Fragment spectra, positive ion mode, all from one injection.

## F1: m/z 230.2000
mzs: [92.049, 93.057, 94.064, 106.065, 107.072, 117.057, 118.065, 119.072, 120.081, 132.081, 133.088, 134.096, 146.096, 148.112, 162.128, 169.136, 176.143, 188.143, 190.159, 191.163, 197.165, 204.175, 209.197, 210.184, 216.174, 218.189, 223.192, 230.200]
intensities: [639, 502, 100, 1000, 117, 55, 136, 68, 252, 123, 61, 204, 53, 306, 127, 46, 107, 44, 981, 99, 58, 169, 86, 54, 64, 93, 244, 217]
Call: Unknown. Retention 24.0 min.

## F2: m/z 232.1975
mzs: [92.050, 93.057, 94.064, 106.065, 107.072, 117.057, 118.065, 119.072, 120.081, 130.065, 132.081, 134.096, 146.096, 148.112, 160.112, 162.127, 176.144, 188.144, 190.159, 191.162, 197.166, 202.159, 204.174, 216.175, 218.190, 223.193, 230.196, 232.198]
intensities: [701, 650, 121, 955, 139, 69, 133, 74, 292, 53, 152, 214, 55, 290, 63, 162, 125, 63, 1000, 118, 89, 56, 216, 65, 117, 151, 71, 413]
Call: No annotation. Retention 24.0 min.

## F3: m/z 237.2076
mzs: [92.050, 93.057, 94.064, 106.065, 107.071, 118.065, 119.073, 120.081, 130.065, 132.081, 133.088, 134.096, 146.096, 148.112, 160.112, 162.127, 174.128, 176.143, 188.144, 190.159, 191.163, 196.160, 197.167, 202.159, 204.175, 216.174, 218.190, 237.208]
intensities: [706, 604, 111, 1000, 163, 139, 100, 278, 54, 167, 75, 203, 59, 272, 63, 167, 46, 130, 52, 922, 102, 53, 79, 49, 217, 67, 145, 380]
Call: Fragments with one fitting formula: 162.127 C11H16N+, 148.112 C10H14N+, 134.096 C9H12N+, 106.065 C7H8N+, 92.050 C6H6N+. Retention 24.0 min.

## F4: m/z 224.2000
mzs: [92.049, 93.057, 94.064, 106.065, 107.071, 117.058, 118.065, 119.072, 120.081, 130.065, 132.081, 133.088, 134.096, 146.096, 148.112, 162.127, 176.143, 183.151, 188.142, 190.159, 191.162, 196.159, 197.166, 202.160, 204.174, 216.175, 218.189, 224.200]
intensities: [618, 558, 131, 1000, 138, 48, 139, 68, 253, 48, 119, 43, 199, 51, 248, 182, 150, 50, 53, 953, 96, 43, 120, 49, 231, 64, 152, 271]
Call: Likely formula C14H25NO ([M+H]+, ion C14H26NO+). A better scan would help confirm this. Confidence 0.76. Retention 24.0 min.
Fragment ions: m/z 224.200 precursor | m/z 176.143 C12H18N+ (C2H8O lost) | m/z 162.127 C11H16N+ (C3H10O lost) | m/z 106.065 C7H8N+ (C7H18O lost) | m/z 94.064 C6H8N+ (C8H18O lost) | m/z 92.049 C6H6N+ (C8H20O lost)

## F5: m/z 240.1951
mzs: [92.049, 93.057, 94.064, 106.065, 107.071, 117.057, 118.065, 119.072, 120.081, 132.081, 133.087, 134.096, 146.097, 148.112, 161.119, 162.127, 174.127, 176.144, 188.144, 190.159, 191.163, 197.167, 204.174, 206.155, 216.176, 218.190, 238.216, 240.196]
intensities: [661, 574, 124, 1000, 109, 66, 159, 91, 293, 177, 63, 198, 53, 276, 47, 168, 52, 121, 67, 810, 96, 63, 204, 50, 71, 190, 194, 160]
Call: Neutral losses: 2 H2O to 204.174. Formula candidates: C14H26NO2+ (72% of fragment height). If right, neutral C14H25NO2, [M+H]+. If C14H26NO2+: fragment formulas: 206.155 C13H20NO+, 204.174 C14H22N+, 188.144 C13H18N+, 176.144 C12H18N+, 174.127 C12H16N+, 162.127 C11H16N+, 132.081 C9H10N+, 118.065 C8H8N+, 106.065 C7H8N+, 94.064 C6H8N+, 92.049 C6H6N+. Retention 24.0 min.

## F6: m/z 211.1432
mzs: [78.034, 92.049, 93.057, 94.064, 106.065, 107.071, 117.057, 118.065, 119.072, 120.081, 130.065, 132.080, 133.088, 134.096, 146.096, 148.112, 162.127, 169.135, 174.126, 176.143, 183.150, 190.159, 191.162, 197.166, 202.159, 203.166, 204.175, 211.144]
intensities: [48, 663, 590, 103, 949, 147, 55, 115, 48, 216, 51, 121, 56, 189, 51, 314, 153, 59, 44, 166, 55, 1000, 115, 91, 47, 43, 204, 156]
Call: Likely formula C11H18N2O2 ([M+H]+, ion C11H19N2O2+). Confidence 0.85. Retention 24.1 min.
Fragment ions: m/z 211.144 precursor | m/z 183.150 C10H19N2O+ (CO lost) | m/z 169.135 C9H17N2O+ (C2H2O lost) | m/z 148.112 C10H14N+ (CH5NO2 lost) | m/z 146.096 C10H12N+ (CH7NO2 lost) | m/z 134.096 C9H12N+ (C2H7NO2 lost) | m/z 132.080 C9H10N+ (C2H9NO2 lost) | m/z 130.065 C9H8N+ (C2H11NO2 lost) | m/z 118.065 C8H8N+ (C3H11NO2 lost) | m/z 106.065 C7H8N+ (C4H11NO2 lost) | m/z 94.064 C6H8N+ (C5H11NO2 lost) | m/z 92.049 C6H6N+ (C5H13NO2 lost) | m/z 78.034 C5H4N+ (C6H15NO2 lost)

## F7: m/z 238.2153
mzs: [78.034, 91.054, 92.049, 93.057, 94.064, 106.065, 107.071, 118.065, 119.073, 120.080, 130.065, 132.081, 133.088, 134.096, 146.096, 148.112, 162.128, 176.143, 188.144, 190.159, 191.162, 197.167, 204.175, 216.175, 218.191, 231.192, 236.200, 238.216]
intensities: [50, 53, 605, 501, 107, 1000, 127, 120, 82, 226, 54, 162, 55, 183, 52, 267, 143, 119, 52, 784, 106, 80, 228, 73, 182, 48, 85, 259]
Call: Formula candidates: C15H28NO+ (68% of fragment height). Retention 24.1 min.

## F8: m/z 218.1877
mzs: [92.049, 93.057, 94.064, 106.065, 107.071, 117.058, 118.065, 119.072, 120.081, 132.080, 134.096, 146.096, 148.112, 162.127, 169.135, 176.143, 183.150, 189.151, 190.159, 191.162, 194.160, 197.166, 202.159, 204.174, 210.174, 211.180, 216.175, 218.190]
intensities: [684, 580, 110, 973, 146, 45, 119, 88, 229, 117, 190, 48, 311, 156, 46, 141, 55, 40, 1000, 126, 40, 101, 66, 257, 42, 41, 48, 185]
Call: Likely formula C15H23N ([M+H]+, ion C15H24N+). Confidence 0.86. Retention 24.1 min.
Fragment ions: m/z 218.190 precursor | m/z 204.174 C14H22N+ (CH2 lost) | m/z 202.159 C14H20N+ (CH4 lost) | m/z 176.143 C12H18N+ (C3H6 lost) | m/z 162.127 C11H16N+ (C4H8 lost) | m/z 148.112 C10H14N+ (C5H10 lost) | m/z 146.096 C10H12N+ (C5H12 lost) | m/z 134.096 C9H12N+ (C6H12 lost) | m/z 132.080 C9H10N+ (C6H14 lost) | m/z 118.065 C8H8N+ (C7H16 lost) | m/z 106.065 C7H8N+ (C8H16 lost) | m/z 94.064 C6H8N+ (C9H16 lost) | m/z 92.049 C6H6N+ (C9H18 lost)

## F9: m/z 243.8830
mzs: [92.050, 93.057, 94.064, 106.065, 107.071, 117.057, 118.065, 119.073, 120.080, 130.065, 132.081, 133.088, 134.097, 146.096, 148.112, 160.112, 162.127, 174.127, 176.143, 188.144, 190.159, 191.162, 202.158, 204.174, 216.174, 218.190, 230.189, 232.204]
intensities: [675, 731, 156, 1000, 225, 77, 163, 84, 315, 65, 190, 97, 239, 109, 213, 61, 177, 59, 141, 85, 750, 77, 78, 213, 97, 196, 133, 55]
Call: No confident match or formula. Retention 24.2 min.

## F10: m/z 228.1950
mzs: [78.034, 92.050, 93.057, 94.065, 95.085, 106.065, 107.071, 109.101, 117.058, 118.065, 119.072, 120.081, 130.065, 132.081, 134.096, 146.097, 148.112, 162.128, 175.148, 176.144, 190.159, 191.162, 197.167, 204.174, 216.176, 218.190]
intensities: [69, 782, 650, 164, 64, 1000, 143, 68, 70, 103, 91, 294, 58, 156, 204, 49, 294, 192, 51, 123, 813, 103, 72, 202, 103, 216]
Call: Fragments with one fitting formula: 109.101 C8H13+, 95.085 C7H11+. Formula candidates: C13H26NO2+ (69% of fragment height). Retention 24.2 min.

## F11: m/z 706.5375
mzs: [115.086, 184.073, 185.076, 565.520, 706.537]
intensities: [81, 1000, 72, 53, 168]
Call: Ion formula probably C38H77NO8P+. Class: Glycerophospholipids. Confidence 0.87. Retention 24.8 min.
Fragment ions: m/z 706.537 precursor | m/z 565.520 C36H69O4+ (C2H8NO4P lost) | m/z 184.073 C5H15NO4P+

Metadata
Species: Xestospongia (sponge)
Study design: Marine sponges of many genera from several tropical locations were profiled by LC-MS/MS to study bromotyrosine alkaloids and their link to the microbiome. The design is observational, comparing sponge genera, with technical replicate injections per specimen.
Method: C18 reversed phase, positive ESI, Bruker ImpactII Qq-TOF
Setting: Solomon Islands
Material: frozen sponge tissue
Extract: dichloromethane-methanol (1:1)
Dataset: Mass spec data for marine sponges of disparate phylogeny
Keywords: Marine sponge, Natural products
